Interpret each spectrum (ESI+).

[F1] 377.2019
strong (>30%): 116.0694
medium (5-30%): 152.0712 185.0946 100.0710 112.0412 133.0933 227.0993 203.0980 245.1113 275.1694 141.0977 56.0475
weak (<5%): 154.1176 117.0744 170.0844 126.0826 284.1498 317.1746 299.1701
Likely formula C15H28N4O7 ([M+H]+, ion C15H29N4O7+). This scan alone may not settle the call. (p = 0.71). Elutes at 6.5 min.
Peaks:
  275.1694: C11H23N4O4+
  245.1113: C10H17N2O5+
  185.0946: C13H13O+
  116.0694: C5H10NO2+
Ranked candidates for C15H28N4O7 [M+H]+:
  CC(=O)N(O)CCCNC(=O)CC(O)CC(=O)NCCCN(O)C(C)=O (in silico), p=0.11
  not listed, p=0.89

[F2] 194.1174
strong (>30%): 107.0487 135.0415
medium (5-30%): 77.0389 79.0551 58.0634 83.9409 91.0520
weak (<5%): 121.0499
The ion is C11H16NO2+. This scan alone may not settle the call. (p = 0.97). Elutes at 6.2 min.
Peaks:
  107.0487: C7H7O+ (loss of C4H9NO)
  77.0389: C6H5+

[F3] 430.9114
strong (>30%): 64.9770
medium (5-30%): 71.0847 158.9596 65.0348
Reads as inorganic or metal-containing ion. (p = 0.65). Elutes at 10.1 min.

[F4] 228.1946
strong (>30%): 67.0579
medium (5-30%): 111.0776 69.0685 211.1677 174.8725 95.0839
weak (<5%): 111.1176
The ion is C13H26NO2+. Some main peaks are unassigned, so the spectrum may be mixed. Elutes at 10.1 min.

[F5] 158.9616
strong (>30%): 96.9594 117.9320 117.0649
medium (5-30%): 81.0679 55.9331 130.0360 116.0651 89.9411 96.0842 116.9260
Reads as inorganic or metal-containing ion. This scan alone may not settle the call. (p = 0.77). Elutes at 6.4 min.

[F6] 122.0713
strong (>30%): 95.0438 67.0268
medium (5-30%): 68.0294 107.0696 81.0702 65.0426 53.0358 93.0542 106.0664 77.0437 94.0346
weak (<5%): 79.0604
Ion formula probably C6H8N3+. Elutes at 6.5 min.

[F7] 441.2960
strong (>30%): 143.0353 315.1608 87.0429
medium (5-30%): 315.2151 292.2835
The ion is C26H42NaO4+. Another ion of the same compound would help confirm this. Elutes at 7.3 min.

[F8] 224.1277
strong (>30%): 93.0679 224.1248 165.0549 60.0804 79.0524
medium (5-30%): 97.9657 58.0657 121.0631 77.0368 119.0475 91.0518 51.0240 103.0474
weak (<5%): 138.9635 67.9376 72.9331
Precursor loses C3H9N to 165.0549. Low-mass fragments fit 60.0804 C3H10N+. Elutes at 6.5 min.

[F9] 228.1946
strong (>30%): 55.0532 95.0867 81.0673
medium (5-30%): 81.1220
Ion formula probably C13H26NO2+. Elutes at 9.3 min.

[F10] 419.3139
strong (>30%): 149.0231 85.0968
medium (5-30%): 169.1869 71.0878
Ion formula probably C26H43O4+. (p = 0.54). Elutes at 8.1 min.
Peaks:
  149.0231: C8H5O3+
Ranked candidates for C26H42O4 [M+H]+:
  Diisononyl phthalate, CC(C)CCCCCCOC(=O)c1ccccc1C(=O)OCCCCCCC(C)C, p=0.30
  not listed, p=0.70

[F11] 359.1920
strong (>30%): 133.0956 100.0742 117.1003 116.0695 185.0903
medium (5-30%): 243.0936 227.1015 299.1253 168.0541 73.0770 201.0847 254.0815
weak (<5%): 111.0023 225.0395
Low-mass fragments fit 168.0541 C10H6N3+, 116.0695 C5H10NO2+. Elutes at 6.0 min.

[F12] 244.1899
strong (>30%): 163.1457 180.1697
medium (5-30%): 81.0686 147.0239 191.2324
Ion formula probably C13H26NO3+. Some main peaks are unassigned, so the spectrum may be mixed. Elutes at 13.4 min.

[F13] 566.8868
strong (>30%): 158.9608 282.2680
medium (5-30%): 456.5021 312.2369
Reads as inorganic or metal-containing ion. (p = 0.65). Elutes at 8.6 min.

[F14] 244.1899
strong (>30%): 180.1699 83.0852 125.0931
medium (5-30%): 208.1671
Ion formula probably C13H26NO3+. Some main peaks are unassigned, so the spectrum may be mixed. Elutes at 9.3 min.

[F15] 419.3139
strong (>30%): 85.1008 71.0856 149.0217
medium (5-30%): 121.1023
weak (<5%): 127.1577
Likely formula C26H42O4 ([M+H]+, ion C26H43O4+). (p = 0.94). Elutes at 7.1 min.
Peaks:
  149.0217: C8H5O3+
  85.1008: C6H13+
  71.0856: C5H11+
Ranked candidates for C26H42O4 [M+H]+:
  Diisononyl phthalate, CC(C)CCCCCCOC(=O)c1ccccc1C(=O)OCCCCCCC(C)C, p=0.30
  Bis(3,5,5-trimethylhexyl) phthalate, CC(CCOC(=O)c1ccccc1C(=O)OCCC(C)CC(C)(C)C)CC(C)(C)C, p=0.05
  bis(2,4-dimethylheptyl) benzene-1,2-dicarboxylate, CCCC(C)CC(C)COC(=O)c1ccccc1C(=O)OCC(C)CC(C)CCC, p=0.03
  not listed, p=0.62

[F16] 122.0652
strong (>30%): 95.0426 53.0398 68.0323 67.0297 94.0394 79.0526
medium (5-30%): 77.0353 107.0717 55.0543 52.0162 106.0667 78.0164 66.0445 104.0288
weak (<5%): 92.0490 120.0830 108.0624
Precursor loses 3 H2O to 68.0323. Elutes at 6.3 min.

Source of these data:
Mass spectrometer: 6530A Q-TOF LC/MS
Preparation in this study: Standards analysed by LC-MS/MS on an Agilent 6530A Q-TOF with collision energies of 10, 20 and 30 eV.
Run type: standard
Title: Schizokinen and its analogues - MS2 - molecular networking
Accession: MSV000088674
